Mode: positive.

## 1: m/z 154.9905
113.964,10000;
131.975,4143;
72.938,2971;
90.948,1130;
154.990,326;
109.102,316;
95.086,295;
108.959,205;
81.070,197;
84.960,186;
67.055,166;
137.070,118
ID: Reads as inorganic or metal-containing ion. It comes off at 7.2 min.

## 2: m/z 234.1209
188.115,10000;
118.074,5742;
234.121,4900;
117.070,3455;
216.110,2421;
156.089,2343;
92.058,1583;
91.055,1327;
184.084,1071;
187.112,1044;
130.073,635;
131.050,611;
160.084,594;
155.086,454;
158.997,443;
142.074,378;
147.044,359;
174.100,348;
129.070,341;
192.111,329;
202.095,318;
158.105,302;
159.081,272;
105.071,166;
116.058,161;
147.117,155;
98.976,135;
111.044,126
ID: The ion is C14H17O3+. What was isolated is the M+1 isotope of that ion. It comes off at 7.2 min.

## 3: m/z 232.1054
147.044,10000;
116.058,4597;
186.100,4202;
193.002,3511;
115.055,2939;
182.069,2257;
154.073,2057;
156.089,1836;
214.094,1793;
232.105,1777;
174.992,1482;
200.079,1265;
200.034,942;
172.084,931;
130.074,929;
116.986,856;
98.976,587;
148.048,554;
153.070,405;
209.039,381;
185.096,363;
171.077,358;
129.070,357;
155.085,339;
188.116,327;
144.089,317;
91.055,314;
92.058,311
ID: The ion is C14H15O3+. What was isolated is the M+1 isotope of that ion. It comes off at 7.3 min.

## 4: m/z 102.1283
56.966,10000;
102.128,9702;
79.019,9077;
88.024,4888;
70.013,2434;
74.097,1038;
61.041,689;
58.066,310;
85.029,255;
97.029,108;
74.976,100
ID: Best ion formula, uncertain: C6H16N+. This spectrum alone may not be enough to confirm it. Some main peaks are unassigned, so the spectrum may be mixed. It comes off at 7.3 min.

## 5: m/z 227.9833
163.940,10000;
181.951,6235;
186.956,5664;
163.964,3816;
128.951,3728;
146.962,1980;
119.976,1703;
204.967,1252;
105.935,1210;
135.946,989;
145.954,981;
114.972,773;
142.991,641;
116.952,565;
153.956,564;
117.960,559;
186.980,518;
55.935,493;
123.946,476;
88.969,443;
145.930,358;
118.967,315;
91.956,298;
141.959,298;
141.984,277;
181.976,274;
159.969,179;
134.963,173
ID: Reads as inorganic or metal-containing ion. It comes off at 7.5 min.

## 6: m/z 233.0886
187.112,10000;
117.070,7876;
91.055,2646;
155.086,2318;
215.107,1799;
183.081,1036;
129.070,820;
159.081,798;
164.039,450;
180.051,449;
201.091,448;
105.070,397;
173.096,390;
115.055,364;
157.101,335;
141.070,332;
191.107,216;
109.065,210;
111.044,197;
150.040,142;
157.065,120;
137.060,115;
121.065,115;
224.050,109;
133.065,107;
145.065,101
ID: Fragments with one fitting formula: 155.086 C12H11+, 91.055 C7H7+. Often a marker: 91.055 (benzyl or tropylium); isomers are possible. It comes off at 7.5 min.

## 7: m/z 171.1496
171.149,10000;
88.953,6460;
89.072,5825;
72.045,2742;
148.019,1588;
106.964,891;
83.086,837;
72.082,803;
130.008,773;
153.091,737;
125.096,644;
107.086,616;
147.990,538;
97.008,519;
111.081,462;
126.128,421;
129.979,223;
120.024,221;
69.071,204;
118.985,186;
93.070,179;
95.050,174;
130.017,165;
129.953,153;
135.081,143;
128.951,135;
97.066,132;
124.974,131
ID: The ion is C9H19N2O+. It comes off at 7.6 min.

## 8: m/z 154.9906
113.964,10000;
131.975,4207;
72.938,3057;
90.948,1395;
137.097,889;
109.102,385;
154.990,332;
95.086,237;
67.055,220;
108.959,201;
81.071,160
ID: Reads as inorganic or metal-containing ion. It comes off at 7.6 min.

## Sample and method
Source: Piper sarmentosum
MS platform: Q Exactive
Sample: material: stem
Title: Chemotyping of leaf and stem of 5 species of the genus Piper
Keywords: piper
Repository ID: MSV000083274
